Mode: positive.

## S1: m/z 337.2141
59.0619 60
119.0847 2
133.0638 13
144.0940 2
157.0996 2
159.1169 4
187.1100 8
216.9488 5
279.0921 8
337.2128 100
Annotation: Ion formula probably C18H34KO3+. Another ion of the same compound would help confirm this. tR 1.1 min.

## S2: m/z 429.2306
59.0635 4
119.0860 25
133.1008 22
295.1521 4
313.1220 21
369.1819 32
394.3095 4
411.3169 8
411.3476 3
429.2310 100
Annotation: Small ions: 133.1008 C10H13+, 119.0860 C9H11+. tR 0.9 min.

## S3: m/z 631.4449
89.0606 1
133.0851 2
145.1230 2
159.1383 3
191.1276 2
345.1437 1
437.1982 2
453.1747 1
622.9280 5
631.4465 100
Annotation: Small ions: 159.1383 C9H19O2+, 145.1230 C8H17O2+, 89.0606 C4H9O2+. Commonly read as 89.0606 (polyethylene glycol unit), though other structures fit. tR 0.6 min.

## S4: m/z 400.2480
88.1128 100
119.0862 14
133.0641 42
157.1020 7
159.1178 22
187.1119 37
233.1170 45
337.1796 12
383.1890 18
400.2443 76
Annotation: Small ions: 157.1020 C12H13+, 119.0862 C9H11+, 88.1128 C5H14N+. tR 1.1 min.

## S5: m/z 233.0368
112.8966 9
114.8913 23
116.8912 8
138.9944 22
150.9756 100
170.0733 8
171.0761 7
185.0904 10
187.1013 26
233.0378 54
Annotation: Likely inorganic or metal-containing ion. Estimated probability 0.80. tR 0.4 min.

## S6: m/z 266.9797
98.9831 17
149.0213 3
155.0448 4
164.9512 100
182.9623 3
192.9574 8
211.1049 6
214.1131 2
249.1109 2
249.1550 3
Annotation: Likely inorganic or metal-containing ion. Estimated probability 0.80. tR 0.2 min.

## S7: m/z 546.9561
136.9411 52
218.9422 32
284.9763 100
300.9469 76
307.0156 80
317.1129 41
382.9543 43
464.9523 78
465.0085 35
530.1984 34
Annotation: Likely inorganic or metal-containing ion. A better scan would help confirm this. Estimated probability 0.73. tR 0.5 min.

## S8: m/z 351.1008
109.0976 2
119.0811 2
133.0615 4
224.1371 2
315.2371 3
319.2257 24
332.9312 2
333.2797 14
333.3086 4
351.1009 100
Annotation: Ion formula probably C19H20KO4+. Another ion of the same compound would help confirm this. tR 1.1 min.

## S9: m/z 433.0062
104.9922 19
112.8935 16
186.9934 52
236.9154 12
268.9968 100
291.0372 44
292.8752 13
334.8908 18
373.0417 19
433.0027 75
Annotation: Likely inorganic or metal-containing ion. A better scan would help confirm this. Estimated probability 0.54. tR 0.4 min.

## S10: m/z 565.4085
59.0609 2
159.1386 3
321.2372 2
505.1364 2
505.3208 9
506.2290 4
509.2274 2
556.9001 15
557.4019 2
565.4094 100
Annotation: Small ions: 159.1386 C9H19O2+, 59.0609 C2H7N2+. tR 1.0 min.

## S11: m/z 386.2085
83.0490 7 C5H7O+
175.0155 3
227.0452 3
257.0581 9 C11H14O5P+ loss of C8H19N
313.1200 88 C15H22O5P+ loss of C4H11N
351.1967 2
369.1834 100 C19H30O5P+ loss of NH3
386.2084 23 C19H33NO5P+ precursor
Annotation: Ion formula probably C19H33NO5P+. Estimated probability 0.57. tR 0.8 min.

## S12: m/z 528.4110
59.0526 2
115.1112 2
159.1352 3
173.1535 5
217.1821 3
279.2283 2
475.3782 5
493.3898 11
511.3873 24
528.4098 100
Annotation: Ion formula probably C26H58NO9+. A better scan would help confirm this. tR 0.9 min.

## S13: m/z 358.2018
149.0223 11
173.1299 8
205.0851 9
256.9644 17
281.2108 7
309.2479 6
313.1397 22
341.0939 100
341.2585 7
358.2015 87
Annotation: Ion formula probably C21H28NO4+. This spectrum alone may not be enough to confirm it. Some main peaks are unassigned, so the spectrum may be mixed. tR 1.1 min.

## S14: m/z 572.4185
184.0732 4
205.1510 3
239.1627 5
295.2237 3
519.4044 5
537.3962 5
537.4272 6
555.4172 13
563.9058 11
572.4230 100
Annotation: Unknown. tR 1.2 min.

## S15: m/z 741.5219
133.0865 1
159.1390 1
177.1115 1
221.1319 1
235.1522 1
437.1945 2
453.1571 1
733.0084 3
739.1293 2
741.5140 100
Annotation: Small ions: 133.0865 C6H13O3+. Commonly read as 133.0865 (polyethylene glycol unit), though other structures fit. tR 0.8 min.

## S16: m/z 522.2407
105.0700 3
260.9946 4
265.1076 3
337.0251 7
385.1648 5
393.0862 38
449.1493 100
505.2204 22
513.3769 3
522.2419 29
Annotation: Formula candidates: C30H37NO5P+ 0.13. tR 0.9 min.

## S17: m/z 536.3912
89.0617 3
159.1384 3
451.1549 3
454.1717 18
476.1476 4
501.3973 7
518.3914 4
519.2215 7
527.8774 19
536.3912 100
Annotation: Small ions: 159.1384 C9H19O2+. tR 0.8 min.

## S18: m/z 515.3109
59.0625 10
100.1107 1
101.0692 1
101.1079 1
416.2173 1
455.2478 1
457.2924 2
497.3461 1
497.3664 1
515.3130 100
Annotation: Small ions: 101.1079 C5H13N2+. tR 1.1 min.

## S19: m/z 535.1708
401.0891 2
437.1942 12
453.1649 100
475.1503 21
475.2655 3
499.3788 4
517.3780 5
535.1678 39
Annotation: Neutral losses: C2H4O2 to 475.1503, H3PO4 to 437.1942. tR 0.8 min.

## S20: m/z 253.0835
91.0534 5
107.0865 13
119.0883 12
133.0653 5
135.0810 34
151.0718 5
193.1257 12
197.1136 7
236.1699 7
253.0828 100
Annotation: Composition C14H14NaO3+; not identified further. Another ion of the same compound would help confirm this. tR 0.5 min.

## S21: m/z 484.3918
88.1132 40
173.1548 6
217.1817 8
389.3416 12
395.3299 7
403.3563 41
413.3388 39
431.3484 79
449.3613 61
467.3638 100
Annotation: Ion formula probably C28H52NO5+. The selected precursor is its M+2 isotope peak. tR 0.9 min.

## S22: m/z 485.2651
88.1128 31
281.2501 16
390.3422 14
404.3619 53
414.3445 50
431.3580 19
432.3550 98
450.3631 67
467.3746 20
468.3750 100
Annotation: Small ions: 88.1128 C5H14N+. tR 1.0 min.

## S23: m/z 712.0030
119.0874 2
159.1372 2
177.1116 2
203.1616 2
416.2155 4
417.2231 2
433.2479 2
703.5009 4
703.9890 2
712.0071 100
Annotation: Unknown. tR 0.7 min.

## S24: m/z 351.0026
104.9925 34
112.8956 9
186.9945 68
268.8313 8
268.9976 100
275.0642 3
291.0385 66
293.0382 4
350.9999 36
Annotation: Likely salt cluster ion: C8H12O8Na5+. A better scan would help confirm this. Estimated probability 0.85. tR 0.4 min.

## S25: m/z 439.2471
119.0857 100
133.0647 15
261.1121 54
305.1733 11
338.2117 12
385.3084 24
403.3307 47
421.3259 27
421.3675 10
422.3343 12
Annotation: Small ions: 119.0857 C9H11+. tR 1.1 min.

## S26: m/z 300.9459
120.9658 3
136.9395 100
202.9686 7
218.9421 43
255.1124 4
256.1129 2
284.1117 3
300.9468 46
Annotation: Likely inorganic or metal-containing ion. Estimated probability 0.80. tR 0.5 min.

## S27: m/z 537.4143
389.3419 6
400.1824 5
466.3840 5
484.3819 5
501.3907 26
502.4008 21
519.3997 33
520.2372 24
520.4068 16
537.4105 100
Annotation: Neutral losses: 2 H2O to 501.3907. tR 1.2 min.

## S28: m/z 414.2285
107.0854 4 C8H11+
119.0854 72 C9H11+
129.0542 4
133.0641 6 C9H9O+
135.0801 16 C9H11O+
207.1015 3
247.1328 6 C15H19O3+ loss of C9H13NO2
263.1272 37 C15H19O4+ loss of C9H13NO
397.2007 100 C24H29O5+ loss of NH3
414.2271 54 C24H32NO5+ precursor
Annotation: C24H32NO5+; most likely C24H28O5 as [M+NH4]+. No structure assigned. Estimated probability 0.88. tR 1.0 min.

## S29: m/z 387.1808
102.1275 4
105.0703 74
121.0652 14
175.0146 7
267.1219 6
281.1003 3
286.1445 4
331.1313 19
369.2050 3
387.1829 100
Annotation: Small ions: 121.0652 C8H9O+, 105.0703 C8H9+, 102.1275 C6H16N+. tR 0.6 min.

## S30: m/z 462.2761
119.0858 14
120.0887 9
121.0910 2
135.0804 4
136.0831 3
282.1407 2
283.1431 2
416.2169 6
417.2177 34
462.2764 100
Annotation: Formula candidates: C28H36N3O3+ 0.39. Neutral losses: C2H7N to 417.2177. Small ions: 119.0858 C9H11+. tR 0.7 min.

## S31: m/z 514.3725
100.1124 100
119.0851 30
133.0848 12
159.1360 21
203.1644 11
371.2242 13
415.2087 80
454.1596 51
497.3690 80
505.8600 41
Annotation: Small ions: 119.0851 C9H11+, 100.1124 C6H14N+. tR 0.8 min.

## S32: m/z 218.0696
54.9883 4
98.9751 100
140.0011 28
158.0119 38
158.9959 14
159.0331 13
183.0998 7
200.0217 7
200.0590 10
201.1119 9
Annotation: Likely calcium adduct ion: CaC7H16NO4+. Estimated probability 0.62. tR 0.1 min.

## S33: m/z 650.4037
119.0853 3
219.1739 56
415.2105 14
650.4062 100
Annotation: Formula candidates: C32H61NO10P+ 0.26. Small ions: 119.0853 C9H11+. tR 0.6 min.

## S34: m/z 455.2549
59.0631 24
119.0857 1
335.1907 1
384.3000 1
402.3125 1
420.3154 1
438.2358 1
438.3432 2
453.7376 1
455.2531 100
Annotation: Composition C26H35N2O5+; not identified further. Another ion of the same compound would help confirm this. tR 0.9 min.

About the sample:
Sample origin: Homo sapiens
Run details: clinical group: fatty liver disease (NAFLD); time: 1 month; treatment: subcutaneous leptin; material: serum; method: positive mode QTOF
Dataset: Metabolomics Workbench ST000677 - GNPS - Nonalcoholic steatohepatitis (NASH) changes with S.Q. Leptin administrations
